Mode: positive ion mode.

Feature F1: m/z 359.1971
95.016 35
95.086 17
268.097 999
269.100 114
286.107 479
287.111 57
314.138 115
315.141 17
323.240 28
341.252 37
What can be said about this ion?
Best ion formula, uncertain: C20H27N2O4+. Much of the strong signal is not assigned to this ion. tR 5.4 min.

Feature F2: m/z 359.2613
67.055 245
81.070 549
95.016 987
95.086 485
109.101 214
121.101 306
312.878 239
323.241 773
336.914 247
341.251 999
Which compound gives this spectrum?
Neutral losses: H2O to 341.251, 2 H2O to 323.241. Fragments with one fitting formula: 121.101 C9H13+, 109.101 C8H13+, 95.086 C7H11+, 81.070 C6H9+, 67.055 C5H7+. Tentative formulas, best first: C20H39O3S+, score 0.47. tR 5.2 min.

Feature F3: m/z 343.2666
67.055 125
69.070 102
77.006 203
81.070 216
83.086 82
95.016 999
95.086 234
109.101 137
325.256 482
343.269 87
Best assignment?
Best ion formula, uncertain: C20H39O2S+. tR 5.7 min.
Peak assignments: 343.269 C20H39O2S+ (precursor) | 325.256 C20H37OS+ | 109.101 C8H13+ | 95.086 C7H11+ | 95.016 C2H7O2S+ | 83.086 C6H11+ | 81.070 C6H9+ | 77.006 C2H5OS+ | 69.070 C5H9+ | 67.055 C5H7+
Candidates for C20H38O2S [M+H]+, with the chance of each: 16% CCCCCC=CCC=CCCCCCCCCS(=O)CCO (in silico) | 84% something else

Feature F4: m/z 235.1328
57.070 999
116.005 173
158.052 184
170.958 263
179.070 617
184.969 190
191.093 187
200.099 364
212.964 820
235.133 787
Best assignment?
C14H19O3+; most likely C14H18O3 as [M+H]+. No structure assigned. tR 5.3 min.

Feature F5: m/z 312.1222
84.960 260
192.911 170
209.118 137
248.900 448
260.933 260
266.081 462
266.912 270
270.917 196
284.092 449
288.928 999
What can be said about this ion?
Ion formula C18H18NO4+; adduct and structure open. Much of the strong signal is not assigned to this ion. tR 5.3 min.

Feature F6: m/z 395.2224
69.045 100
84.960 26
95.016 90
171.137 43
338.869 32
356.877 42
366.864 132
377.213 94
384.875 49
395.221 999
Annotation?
Neutral losses: H2O to 377.213. Fragments with one fitting formula: 69.045 C3H5N2+. tR 5.3 min.

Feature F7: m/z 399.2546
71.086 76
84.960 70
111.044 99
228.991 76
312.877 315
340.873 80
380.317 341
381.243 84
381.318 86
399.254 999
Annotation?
Neutral losses: H2O to 381.243. Fragments with one fitting formula: 71.086 C5H11+. tR 5.2 min.

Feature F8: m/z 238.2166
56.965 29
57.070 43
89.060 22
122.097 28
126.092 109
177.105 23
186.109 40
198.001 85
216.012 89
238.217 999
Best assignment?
Best ion formula, uncertain: C15H28NO+. tR 5.6 min.

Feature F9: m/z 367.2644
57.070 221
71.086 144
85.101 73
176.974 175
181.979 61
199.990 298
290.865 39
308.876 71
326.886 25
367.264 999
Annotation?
Fragments with one fitting formula: 85.101 C6H13+, 71.086 C5H11+, 57.070 C4H9+. tR 5.7 min.

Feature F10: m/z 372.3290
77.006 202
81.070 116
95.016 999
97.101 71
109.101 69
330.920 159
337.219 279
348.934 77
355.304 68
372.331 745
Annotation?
Fragments with one fitting formula: 109.101 C8H13+, 97.101 C7H13+, 81.070 C6H9+. tR 4.9 min.

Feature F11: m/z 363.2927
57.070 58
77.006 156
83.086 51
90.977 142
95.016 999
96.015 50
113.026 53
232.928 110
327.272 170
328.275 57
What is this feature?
Neutral losses: 2 H2O to 327.272. Fragments with one fitting formula: 83.086 C6H11+, 57.070 C4H9+. tR 5.5 min.

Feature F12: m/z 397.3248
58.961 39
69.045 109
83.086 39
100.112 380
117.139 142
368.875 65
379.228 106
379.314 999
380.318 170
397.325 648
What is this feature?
Neutral losses: H2O to 379.314. Fragments with one fitting formula: 117.139 C6H17N2+, 100.112 C6H14N+, 69.045 C3H5N2+. Tentative formulas, best first: C23H45N2OS+, score 0.36. tR 5.6 min.

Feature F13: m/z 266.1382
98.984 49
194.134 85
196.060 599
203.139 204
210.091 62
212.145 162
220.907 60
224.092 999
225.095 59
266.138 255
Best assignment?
Neutral losses: C3H6 to 224.092. Tentative formulas, best first: C14H20NO4+, score 0.26. tR 5.5 min.

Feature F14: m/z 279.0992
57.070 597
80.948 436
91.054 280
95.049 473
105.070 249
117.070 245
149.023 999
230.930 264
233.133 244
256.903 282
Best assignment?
Fragments with one fitting formula: 117.070 C9H9+, 105.070 C8H9+, 91.054 C7H7+, 57.070 C4H9+. Commonly read as 91.054 (benzyl or tropylium), though other structures fit. Tentative formulas, best first: C11H20O6P+, score 0.09. tR 5.6 min.

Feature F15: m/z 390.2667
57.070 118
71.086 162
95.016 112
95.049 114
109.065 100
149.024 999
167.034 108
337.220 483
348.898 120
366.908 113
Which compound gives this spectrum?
Tentative formulas, best first: C20H40NO4S+, score 0.63. Top candidate: [M+H]+ of C20H39NO4S. Under C20H40NO4S+: peaks explained: 337.220 C20H33O2S+, 109.065 C7H9O+, 95.049 C6H7O+, 95.016 C2H7O2S+, 71.086 C5H11+, 57.070 C4H9+. tR 4.8 min.

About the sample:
Mass spectrometer: Q Exactive
Study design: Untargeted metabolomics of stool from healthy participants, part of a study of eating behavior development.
Method: C18 RP-UHPLC, Q Exactive, positive mode
Run type: standard
Project: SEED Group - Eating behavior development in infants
